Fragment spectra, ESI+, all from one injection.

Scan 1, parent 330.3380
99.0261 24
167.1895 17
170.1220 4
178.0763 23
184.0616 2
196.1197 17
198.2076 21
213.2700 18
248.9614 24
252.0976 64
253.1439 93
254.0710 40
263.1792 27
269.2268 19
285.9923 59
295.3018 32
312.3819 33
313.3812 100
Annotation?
Ion formula probably C20H44NO2+. Some main peaks are unassigned, so the spectrum may be mixed. RT = 0.0 min

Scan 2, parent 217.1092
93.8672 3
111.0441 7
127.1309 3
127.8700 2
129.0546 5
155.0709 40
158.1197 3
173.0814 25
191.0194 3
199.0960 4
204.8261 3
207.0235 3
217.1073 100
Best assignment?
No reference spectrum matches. No confident formula. By mass alone: 173.0814 C8H13O4+, 155.0709 C8H11O3+. RT = 0.1 min

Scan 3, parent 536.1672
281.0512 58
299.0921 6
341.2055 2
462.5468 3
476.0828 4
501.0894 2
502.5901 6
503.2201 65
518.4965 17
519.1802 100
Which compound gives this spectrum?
Reads as siloxane background ion. This scan alone may not settle the call. RT = 0.1 min

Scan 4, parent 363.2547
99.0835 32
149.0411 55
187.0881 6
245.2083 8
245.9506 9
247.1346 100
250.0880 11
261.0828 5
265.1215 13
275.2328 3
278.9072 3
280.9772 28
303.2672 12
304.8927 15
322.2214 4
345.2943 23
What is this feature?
Ion formula probably C22H35O4+. Some main peaks are unassigned, so the spectrum may be mixed. RT = 0.2 min

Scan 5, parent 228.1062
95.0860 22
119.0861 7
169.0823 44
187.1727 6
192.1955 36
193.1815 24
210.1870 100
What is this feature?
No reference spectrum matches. No confident formula. By mass alone: 119.0861 C9H11+, 95.0860 C7H11+. RT = 0.2 min

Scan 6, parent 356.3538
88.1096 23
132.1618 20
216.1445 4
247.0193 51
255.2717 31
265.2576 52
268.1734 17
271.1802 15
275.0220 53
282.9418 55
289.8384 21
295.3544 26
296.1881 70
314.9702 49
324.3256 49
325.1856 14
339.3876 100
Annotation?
Ion formula probably C22H46NO2+. Some main peaks are unassigned, so the spectrum may be mixed. RT = 0.2 min

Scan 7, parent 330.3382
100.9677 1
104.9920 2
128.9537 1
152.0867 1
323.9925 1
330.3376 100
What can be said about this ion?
Ion formula probably C20H44NO2+. RT = 0.2 min

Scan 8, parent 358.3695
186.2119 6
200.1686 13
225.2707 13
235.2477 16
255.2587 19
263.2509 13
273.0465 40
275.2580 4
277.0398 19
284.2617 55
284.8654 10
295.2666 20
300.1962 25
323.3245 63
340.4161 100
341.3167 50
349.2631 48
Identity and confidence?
Ion formula probably C22H48NO2+. This scan alone may not settle the call. Some main peaks are unassigned, so the spectrum may be mixed. RT = 0.3 min

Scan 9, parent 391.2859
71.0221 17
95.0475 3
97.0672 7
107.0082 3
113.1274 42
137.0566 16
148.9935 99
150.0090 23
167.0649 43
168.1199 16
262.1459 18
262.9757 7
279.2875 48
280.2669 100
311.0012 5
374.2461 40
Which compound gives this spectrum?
Ion formula probably C24H39O4+. This scan alone may not settle the call. Some main peaks are unassigned, so the spectrum may be mixed. RT = 0.3 min

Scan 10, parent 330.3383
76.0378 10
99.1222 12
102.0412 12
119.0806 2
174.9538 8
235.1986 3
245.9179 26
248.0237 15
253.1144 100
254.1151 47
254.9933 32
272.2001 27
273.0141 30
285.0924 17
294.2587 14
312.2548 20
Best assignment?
Ion formula probably C20H44NO2+. This scan alone may not settle the call. Some main peaks are unassigned, so the spectrum may be mixed. RT = 0.4 min

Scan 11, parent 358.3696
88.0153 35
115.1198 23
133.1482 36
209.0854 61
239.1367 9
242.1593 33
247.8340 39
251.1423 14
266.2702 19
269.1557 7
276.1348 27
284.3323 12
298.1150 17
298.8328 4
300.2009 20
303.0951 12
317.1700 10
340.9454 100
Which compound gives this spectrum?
Ion formula probably C22H48NO2+. This scan alone may not settle the call. Some main peaks are unassigned, so the spectrum may be mixed. RT = 0.4 min

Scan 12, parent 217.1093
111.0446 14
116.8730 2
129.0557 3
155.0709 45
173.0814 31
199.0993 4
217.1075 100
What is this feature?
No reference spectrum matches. No confident formula. By mass alone: 173.0814 C8H13O4+, 155.0709 C8H11O3+, 129.0557 C6H9O3+, 111.0446 C6H7O2+. RT = 0.5 min

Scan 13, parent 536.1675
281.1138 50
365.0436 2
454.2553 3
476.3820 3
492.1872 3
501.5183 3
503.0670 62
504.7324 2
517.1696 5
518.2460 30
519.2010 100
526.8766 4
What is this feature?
Reads as siloxane background ion. This scan alone may not settle the call. RT = 0.5 min

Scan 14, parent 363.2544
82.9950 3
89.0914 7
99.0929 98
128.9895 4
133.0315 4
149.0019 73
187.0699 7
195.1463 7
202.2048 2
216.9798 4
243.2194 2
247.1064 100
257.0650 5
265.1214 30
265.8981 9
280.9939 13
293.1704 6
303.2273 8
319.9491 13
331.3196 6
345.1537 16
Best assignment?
Ion formula probably C22H35O4+. This scan alone may not settle the call. Some main peaks are unassigned, so the spectrum may be mixed. RT = 0.5 min

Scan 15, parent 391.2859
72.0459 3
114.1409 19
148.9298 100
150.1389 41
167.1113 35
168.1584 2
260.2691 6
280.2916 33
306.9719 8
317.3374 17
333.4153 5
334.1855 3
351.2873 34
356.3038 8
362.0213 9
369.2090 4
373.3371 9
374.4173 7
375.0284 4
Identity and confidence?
Ion formula probably C24H39O4+. This scan alone may not settle the call. Some main peaks are unassigned, so the spectrum may be mixed. RT = 0.5 min

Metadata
Organism: Homo sapiens
Mass spectrometer: LTQ Orbitrap Velos
Run details: treatment: viral protein S plasmid; time: 48 h; strain: HEK293T; material: cells
Data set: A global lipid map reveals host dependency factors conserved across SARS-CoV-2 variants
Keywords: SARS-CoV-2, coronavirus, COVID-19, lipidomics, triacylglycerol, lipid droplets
